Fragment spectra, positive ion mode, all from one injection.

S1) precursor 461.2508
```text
88.089 ... 3
147.119 ... 4
149.020 ... 4
167.924 ... 3
335.220 ... 16 C18H32NaO4+
346.276 ... 3
443.234 ... 4
461.251 ... 100 C24H38NaO7+ precursor
```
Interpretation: Best ion formula, uncertain: C24H38NaO7+. This scan alone may not settle the call. Estimated probability 0.71. tR 306 s.

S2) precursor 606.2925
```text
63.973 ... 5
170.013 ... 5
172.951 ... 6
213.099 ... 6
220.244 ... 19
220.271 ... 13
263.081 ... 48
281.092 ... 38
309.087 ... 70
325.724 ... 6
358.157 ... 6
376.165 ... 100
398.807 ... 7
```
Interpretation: Unassigned. tR 300 s.

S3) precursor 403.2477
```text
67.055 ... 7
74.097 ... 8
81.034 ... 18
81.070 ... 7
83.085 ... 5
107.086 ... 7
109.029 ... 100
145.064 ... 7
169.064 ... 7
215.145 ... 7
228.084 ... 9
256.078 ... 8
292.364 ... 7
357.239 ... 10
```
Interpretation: Fragments with one fitting formula: 109.029 C6H5O2+, 107.086 C8H11+, 83.085 C6H11+, 81.070 C6H9+, 81.034 C5H5O+, 74.097 C4H12N+, 67.055 C5H7+. tR 307 s.

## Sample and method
Listed for the study as a whole: Botrytis cinerea, Bacillus subtilis
Acquired on: Q Exactive HF
Method: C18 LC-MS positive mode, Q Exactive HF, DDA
Title: Botrytis-Bacillus - Interaction
